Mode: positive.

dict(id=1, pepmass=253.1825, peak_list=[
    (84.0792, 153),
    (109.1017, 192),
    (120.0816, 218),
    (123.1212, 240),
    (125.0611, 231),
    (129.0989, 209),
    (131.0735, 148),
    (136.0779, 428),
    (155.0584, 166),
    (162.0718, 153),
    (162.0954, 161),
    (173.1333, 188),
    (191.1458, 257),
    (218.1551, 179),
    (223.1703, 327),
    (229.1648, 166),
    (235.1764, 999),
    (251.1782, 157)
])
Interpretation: Low-mass fragments fit 109.1017 C8H13+. RT = 156 s

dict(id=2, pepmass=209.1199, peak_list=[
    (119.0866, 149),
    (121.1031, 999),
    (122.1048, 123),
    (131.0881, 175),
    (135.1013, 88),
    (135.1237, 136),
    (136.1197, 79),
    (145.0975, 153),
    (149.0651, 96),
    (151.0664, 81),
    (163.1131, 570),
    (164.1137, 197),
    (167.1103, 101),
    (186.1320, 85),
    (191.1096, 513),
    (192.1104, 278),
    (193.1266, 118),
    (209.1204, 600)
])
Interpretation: The ion is C12H17O3+. This scan alone may not settle the call. RT = 157 s

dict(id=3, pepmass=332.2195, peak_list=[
    (84.0818, 180, "C5H10N+"),
    (86.0970, 359, "C5H12N+"),
    (129.1030, 128, "C6H13N2O+"),
    (130.0882, 119, "C6H12NO2+"),
    (132.1042, 121),
    (149.0585, 101),
    (173.1310, 779, "C8H17N2O2+ loss of C7H13NO3"),
    (201.1261, 999, "C9H17N2O3+ loss of C6H13NO2"),
    (202.1253, 106, "C13H16NO+ loss of C2H14N2O4"),
    (205.0878, 98),
    (219.1377, 94),
    (221.0889, 89),
    (235.1593, 88),
    (284.1601, 121, "C13H22N3O4+ loss of C2H8O"),
    (330.1415, 104),
    (330.1891, 115),
    (330.2308, 253),
    (332.2155, 296)
])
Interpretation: Ion C15H30N3O5+, likely [M+H]+ of C15H29N3O5; structure open. This scan alone may not settle the call. RT = 158 s

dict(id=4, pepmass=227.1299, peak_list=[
    (85.0636, 40),
    (119.0884, 88),
    (121.1016, 603, "C9H13+ loss of C3H6O4"),
    (131.0870, 82, "C10H11+ loss of C2H8O4"),
    (135.0849, 37),
    (135.1171, 31, "C10H15+ loss of C2H4O4"),
    (138.1069, 31),
    (145.1012, 40, "C11H13+ loss of CH6O4"),
    (163.1138, 264, "C11H15O+ loss of CH2O2 + H2O"),
    (164.1148, 36),
    (181.1233, 291, "C11H17O2+ loss of CH2O2"),
    (191.1078, 432, "C12H15O2+ loss of 2 H2O"),
    (192.1054, 56),
    (194.1323, 38),
    (209.1190, 392, "C12H17O3+ loss of H2O"),
    (209.1617, 32),
    (210.1207, 55),
    (227.1291, 999, "precursor")
])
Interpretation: Ion C12H19O4+, likely [M+H]+ of C12H18O4; structure open. RT = 158 s.
Candidates for C12H18O4 [M+H]+, with the chance of each: O=C(O)CC1CCC2C(CC(=O)O)CCC12, p=12% | 2-[3-(carboxymethyl)-2-bicyclo[2.2.2]octanyl]acetic acid, O=C(O)CC1C2CCC(CC2)C1CC(=O)O, p=6% | not listed, p=82%

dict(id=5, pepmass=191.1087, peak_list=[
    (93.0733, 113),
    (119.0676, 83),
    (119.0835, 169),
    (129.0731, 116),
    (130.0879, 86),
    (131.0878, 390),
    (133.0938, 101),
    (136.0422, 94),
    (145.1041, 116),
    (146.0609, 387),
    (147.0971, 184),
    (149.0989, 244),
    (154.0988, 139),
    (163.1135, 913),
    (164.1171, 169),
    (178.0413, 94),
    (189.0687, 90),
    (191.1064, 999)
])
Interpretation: The ion is C12H15O2+. This scan alone may not settle the call. RT = 159 s

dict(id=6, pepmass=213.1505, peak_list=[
    (125.0652, 54),
    (125.9873, 68),
    (134.1031, 71),
    (135.1183, 999, "C10H15+ loss of C2H6O3"),
    (136.1239, 81),
    (139.0741, 87),
    (140.1069, 87),
    (151.1105, 49),
    (153.1359, 58),
    (175.1274, 59),
    (177.1295, 222, "C12H17O+ loss of 2 H2O"),
    (191.1274, 81),
    (193.1889, 59),
    (194.0533, 54),
    (195.1061, 61),
    (195.1408, 434, "C12H19O2+ loss of H2O"),
    (196.1432, 124),
    (213.1516, 377, "precursor")
])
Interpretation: Ion C12H21O3+, likely [M+H]+ of C12H20O3; structure open. This scan alone may not settle the call. RT = 159 s.
Candidates for C12H20O3 [M+H]+, with the chance of each: cucurbic acid, CCC=CCC1C(O)CCC1CC(=O)O, p=39% | CCC=CCC1CCC(O)C1CC(=O)O, p=3% | not listed, p=58%

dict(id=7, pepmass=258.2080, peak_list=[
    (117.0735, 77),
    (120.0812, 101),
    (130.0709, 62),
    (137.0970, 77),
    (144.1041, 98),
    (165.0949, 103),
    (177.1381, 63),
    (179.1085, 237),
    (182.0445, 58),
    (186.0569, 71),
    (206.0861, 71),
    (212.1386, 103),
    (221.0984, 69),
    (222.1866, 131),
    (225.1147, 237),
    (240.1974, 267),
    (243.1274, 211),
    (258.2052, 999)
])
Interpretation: Ion formula probably C14H28NO3+. RT = 161 s

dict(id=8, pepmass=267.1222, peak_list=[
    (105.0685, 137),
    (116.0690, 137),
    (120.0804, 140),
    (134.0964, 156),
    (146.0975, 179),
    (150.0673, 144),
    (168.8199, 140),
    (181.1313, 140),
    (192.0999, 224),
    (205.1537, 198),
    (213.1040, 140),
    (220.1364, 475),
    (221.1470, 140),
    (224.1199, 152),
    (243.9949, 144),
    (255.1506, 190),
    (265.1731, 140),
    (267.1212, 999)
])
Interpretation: Losses from the precursor: C6H10O5 to 105.0685. Low-mass fragments fit 146.0975 C10H12N+. RT = 161 s

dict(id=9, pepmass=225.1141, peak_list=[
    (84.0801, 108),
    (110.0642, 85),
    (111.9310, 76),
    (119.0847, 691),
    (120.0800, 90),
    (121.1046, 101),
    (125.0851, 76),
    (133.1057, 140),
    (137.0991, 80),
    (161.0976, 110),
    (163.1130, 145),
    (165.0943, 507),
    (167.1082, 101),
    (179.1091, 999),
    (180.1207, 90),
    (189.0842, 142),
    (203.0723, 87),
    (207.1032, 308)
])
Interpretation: Losses from the precursor: H2O to 207.1032, CH2O2 to 179.1091, C2H4O2 to 165.0943, CH2O2 + H2O to 161.0976. Low-mass fragments fit 84.0801 C5H10N+. RT = 162 s

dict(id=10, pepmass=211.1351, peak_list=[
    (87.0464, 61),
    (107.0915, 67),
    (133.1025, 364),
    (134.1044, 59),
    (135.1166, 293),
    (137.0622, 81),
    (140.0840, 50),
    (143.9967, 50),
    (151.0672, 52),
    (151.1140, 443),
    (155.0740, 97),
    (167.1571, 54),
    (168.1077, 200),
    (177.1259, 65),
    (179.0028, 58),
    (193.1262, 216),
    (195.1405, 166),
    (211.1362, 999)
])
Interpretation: The ion is C12H19O3+. RT = 162 s

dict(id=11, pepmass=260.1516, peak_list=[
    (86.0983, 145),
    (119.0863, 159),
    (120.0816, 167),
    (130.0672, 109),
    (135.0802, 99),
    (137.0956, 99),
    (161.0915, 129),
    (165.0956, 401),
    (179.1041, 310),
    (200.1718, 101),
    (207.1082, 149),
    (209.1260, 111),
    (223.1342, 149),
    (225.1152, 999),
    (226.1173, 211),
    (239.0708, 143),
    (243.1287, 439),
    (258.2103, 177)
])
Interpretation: The ion is C12H22NO5+. This scan alone may not settle the call. RT = 162 s

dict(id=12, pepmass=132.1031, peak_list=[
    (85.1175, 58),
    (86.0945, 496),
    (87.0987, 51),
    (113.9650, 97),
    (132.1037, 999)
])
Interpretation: The ion is C6H14NO2+. This scan alone may not settle the call. RT = 162 s

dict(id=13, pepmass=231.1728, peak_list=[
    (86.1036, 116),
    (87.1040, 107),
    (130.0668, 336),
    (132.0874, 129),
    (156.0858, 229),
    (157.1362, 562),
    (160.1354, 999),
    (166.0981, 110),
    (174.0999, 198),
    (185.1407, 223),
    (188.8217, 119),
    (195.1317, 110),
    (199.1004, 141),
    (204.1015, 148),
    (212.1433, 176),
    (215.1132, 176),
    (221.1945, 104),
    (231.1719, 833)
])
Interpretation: The ion is C11H23N2O3+. This scan alone may not settle the call. RT = 164 s

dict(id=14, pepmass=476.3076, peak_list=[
    (84.0803, 132),
    (86.0971, 289),
    (89.0591, 223, "C4H9O2+"),
    (120.0808, 249),
    (129.1053, 240),
    (133.0889, 374),
    (159.0794, 102),
    (177.1151, 110),
    (228.1339, 151),
    (231.1709, 106),
    (459.2796, 856, "C20H43O11+ loss of NH3"),
    (460.2904, 161),
    (473.2416, 152),
    (473.7618, 107),
    (474.2333, 394),
    (474.2880, 140),
    (474.5759, 108),
    (476.3100, 999, "precursor")
])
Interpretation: Ion formula probably C20H46NO11+. RT = 164 s

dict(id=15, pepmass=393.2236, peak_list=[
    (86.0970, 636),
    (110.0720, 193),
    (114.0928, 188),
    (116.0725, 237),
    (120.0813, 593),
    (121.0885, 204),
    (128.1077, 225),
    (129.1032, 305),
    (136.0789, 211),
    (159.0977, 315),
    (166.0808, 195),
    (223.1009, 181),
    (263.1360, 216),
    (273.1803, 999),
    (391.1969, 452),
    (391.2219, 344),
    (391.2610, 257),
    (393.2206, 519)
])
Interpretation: Low-mass fragments fit 116.0725 C5H10NO2+, 86.0970 C5H12N+. Possible markers: 86.0970 (leucine or isoleucine immonium). RT = 165 s

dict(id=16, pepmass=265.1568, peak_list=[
    (81.9464, 57),
    (84.0824, 116, "C5H10N+ loss of C9H11NO3"),
    (104.0542, 158),
    (108.0619, 63),
    (120.0812, 233, "C8H10N+ loss of C6H11NO3"),
    (121.0840, 76),
    (147.0446, 91, "C9H7O2+ loss of C5H14N2O"),
    (147.1187, 70, "C11H15+ loss of C3H6N2O3"),
    (163.1389, 80),
    (166.0876, 615, "C9H12NO2+ loss of C5H9NO"),
    (219.0832, 61),
    (223.1425, 58),
    (247.7667, 63),
    (248.0934, 71),
    (249.0932, 63),
    (260.1275, 58),
    (263.1397, 141),
    (265.1542, 999, "precursor")
])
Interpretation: Ion C14H21N2O3+, likely [M+H]+ of C14H20N2O3; structure open. This scan alone may not settle the call. RT = 166 s.
Candidates for C14H20N2O3 [M+H]+, with the chance of each: 2-(5-aminopentanoylamino)-3-phenylpropanoic acid, NCCCCC(=O)NC(Cc1ccccc1)C(=O)O, p=15% | 2-(4-aminopentanoylamino)-3-phenylpropanoic acid, CC(N)CCC(=O)NC(Cc1ccccc1)C(=O)O, p=7% | not listed, p=78%

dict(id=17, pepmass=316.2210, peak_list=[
    (84.0797, 132),
    (86.0964, 606, "C5H12N+"),
    (130.0845, 167),
    (132.0803, 246, "C9H10N+ loss of C6H20N2O4"),
    (132.1022, 138, "C6H14NO2+ loss of C9H16N2O2"),
    (146.0613, 118, "C9H8NO+ loss of C6H22N2O3"),
    (157.1345, 260, "C8H17N2O+ loss of C7H13NO3"),
    (159.0937, 415, "C10H11N2+ loss of C5H19NO4"),
    (172.1074, 115, "C7H14N3O2+ loss of C8H16O2"),
    (185.1311, 546, "C9H17N2O2+ loss of C6H13NO2"),
    (188.0702, 293),
    (201.1167, 108),
    (205.0981, 433),
    (245.1906, 129),
    (301.1573, 354),
    (302.1625, 110),
    (314.2083, 999),
    (316.2164, 340)
])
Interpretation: Ion formula probably C15H30N3O4+. This scan alone may not settle the call. RT = 166 s

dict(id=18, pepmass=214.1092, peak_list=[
    (82.0642, 88, "C5H8N+ loss of C5H8O4"),
    (84.0776, 85),
    (125.0591, 62, "C7H9O2+ loss of C3H7NO2"),
    (126.0868, 135),
    (132.0492, 62),
    (132.0923, 120),
    (135.1076, 94),
    (144.0003, 97),
    (147.0583, 82),
    (167.0615, 73),
    (168.1040, 999, "C9H14NO2+ loss of CH2O2"),
    (169.1069, 76),
    (170.0641, 111),
    (192.1490, 62),
    (195.0323, 85),
    (196.0408, 73),
    (197.1211, 91),
    (200.1797, 73)
])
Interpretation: Ion C10H16NO4+, likely [M+H]+ of C10H15NO4; structure open. This scan alone may not settle the call. RT = 166 s

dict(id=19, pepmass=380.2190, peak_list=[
    (84.0450, 135, "C4H6NO+"),
    (86.0965, 523, "C5H12N+"),
    (120.0439, 270, "C7H6NO+"),
    (143.1183, 190, "C7H15N2O+"),
    (166.0842, 128, "C4H12N3O4+"),
    (169.1371, 146),
    (185.0635, 133),
    (187.1462, 999, "C9H19N2O2+ loss of C10H11NO3"),
    (188.1525, 315),
    (215.1405, 777, "C10H19N2O3+ loss of C9H11NO2"),
    (216.1481, 126),
    (243.1347, 118, "C11H19N2O4+ loss of C8H11NO"),
    (267.1346, 118, "C13H19N2O4+ loss of C6H11NO"),
    (373.6730, 122),
    (378.1437, 164),
    (378.2078, 222),
    (378.2401, 222),
    (380.2164, 423, "precursor")
])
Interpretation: Ion formula probably C19H30N3O5+. RT = 168 s.
Candidates for C19H29N3O5 [M+H]+, with the chance of each: Thr-Ile-Phe, CCC(C)C(NC(=O)C(N)C(C)O)C(=O)NC(Cc1ccccc1)C(=O)O, p=21% | Thr-Leu-Phe, CC(C)CC(NC(=O)C(N)C(C)O)C(=O)NC(Cc1ccccc1)C(=O)O, p=9% | Leu-Thr-Phe, CC(C)CC(N)C(=O)NC(C(=O)NC(Cc1ccccc1)C(=O)O)C(C)O, p=5% | not listed, p=65%

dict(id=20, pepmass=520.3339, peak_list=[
    (86.0961, 79),
    (89.0595, 109, "C4H9O2+ (piece *CCOCCO)"),
    (127.0868, 60),
    (133.0866, 182, "C6H13O3+ (piece *CCOCCOCCO)"),
    (136.0779, 35),
    (155.0829, 44),
    (177.1137, 55, "C8H17O4+ (piece *CCOCCOCCOCCO)"),
    (221.1385, 30, "C10H21O5+ (piece *CCOCCOCCOCCOCCO)"),
    (503.3093, 565, "C22H47O12+ loss of NH3"),
    (504.3099, 141),
    (517.2013, 39),
    (517.2435, 41),
    (517.7693, 33),
    (517.9535, 41),
    (518.2015, 35),
    (518.2800, 78),
    (518.6066, 35),
    (520.3333, 999, "precursor")
])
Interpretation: Likely undecaethylene glycol, OCCOCCOCCOCCOCCOCCOCCOCCOCCOCCOCCO (C22H46O12, [M+NH4]+). This scan alone may not settle the call. RT = 169 s.
Candidates for C22H46O12 [M+NH4]+, with the chance of each: undecaethylene glycol, OCCOCCOCCOCCOCCOCCOCCOCCOCCOCCOCCO, p=77% | not listed, p=23%

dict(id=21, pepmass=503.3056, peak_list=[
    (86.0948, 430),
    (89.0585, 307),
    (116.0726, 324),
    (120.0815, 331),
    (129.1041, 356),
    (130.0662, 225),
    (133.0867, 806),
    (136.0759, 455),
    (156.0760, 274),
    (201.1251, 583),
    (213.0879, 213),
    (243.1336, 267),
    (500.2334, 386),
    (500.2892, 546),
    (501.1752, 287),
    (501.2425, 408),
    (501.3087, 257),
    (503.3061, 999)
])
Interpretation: Low-mass fragments fit 130.0662 C9H8N+, 129.1041 C6H13N2O+, 120.0815 C8H10N+, 116.0726 C5H10NO2+. Possible markers: 130.0662 (indole methylene), 120.0815 (phenylalanine immonium). RT = 170 s

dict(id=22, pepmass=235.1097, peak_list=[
    (118.0719, 30),
    (138.0647, 35),
    (147.0922, 169, "C9H11N2+ loss of C3H4O3"),
    (156.0803, 30, "C11H10N+ loss of CH5NO3"),
    (161.1078, 65, "C10H13N2+ loss of C2H2O3"),
    (173.0745, 51),
    (175.0882, 31, "C10H11N2O+ loss of C2H4O2"),
    (179.0532, 37),
    (189.1007, 70),
    (190.1626, 29),
    (191.0843, 283, "C10H11N2O2+ loss of C2H4O"),
    (192.1037, 27, "C11H14NO2+ loss of HNCO"),
    (202.1439, 28),
    (209.1056, 55),
    (209.1689, 29),
    (217.1012, 283),
    (222.0904, 38),
    (235.1096, 999, "precursor")
])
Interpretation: Ion formula probably C12H15N2O3+. RT = 170 s

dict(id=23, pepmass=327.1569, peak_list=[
    (86.0961, 460, "C5H12N+"),
    (116.0691, 245),
    (120.0831, 283),
    (164.0724, 228, "C9H10NO2+ loss of C6H13NO4"),
    (166.0529, 286),
    (185.0553, 205, "C7H9N2O4+ loss of C8H14O2"),
    (222.1132, 406, "C12H16NO3+ loss of C3H7NO3"),
    (224.1309, 511, "C12H18NO3+ loss of C3H5NO3"),
    (249.1288, 242),
    (250.1088, 723, "C13H16NO4+ loss of C2H7NO2"),
    (267.1355, 822, "C13H19N2O4+ loss of C2H4O2"),
    (271.1368, 191),
    (274.1088, 416, "C15H16NO4+ loss of 2 H2O + NH3"),
    (292.1191, 999, "C15H18NO5+ loss of H2O + NH3"),
    (293.1394, 222),
    (317.7112, 181),
    (325.1421, 222),
    (325.1803, 392)
])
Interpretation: Ion formula probably C15H23N2O6+. This scan alone may not settle the call. RT = 170 s

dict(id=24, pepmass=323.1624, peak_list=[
    (84.0431, 336),
    (86.0970, 319, "C5H12N+"),
    (126.1015, 221),
    (133.1059, 230),
    (136.0775, 400, "C8H10NO+ loss of C8H13NO4"),
    (164.0726, 999, "C9H10NO2+ loss of C7H13NO3"),
    (165.0669, 238, "C8H9N2O2+ loss of C8H14O3"),
    (178.0998, 302),
    (182.0840, 578),
    (207.1133, 255, "C11H15N2O2+ loss of C5H8O3"),
    (278.1414, 221, "C15H20NO4+ loss of CH3NO"),
    (301.0763, 327),
    (304.1819, 280),
    (308.1798, 264),
    (320.1370, 255),
    (321.1395, 302),
    (321.2277, 280),
    (323.1611, 400, "precursor")
])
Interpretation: Ion formula probably C16H23N2O5+. This scan alone may not settle the call. RT = 171 s

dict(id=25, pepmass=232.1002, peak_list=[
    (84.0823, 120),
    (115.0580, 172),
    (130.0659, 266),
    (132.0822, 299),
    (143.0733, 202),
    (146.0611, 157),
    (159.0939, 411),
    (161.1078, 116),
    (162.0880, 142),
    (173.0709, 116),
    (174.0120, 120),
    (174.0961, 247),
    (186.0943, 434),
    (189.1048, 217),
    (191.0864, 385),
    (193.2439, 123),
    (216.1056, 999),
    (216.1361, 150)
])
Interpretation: The ion is C10H18NO3S+. This scan alone may not settle the call. RT = 172 s

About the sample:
Sample origin: Mus musculus
Acquired on: maXis
Sample: health: CD8KO; method: reverse phase C18, ESI positive, maXis Impact HD; material: feces; antibiotics: none; time: 6 months; treatment: normal chow diet; strain: C57Bl/6; genotype: Cd8a knockout; extract: ethanol-water (9:1)
Title: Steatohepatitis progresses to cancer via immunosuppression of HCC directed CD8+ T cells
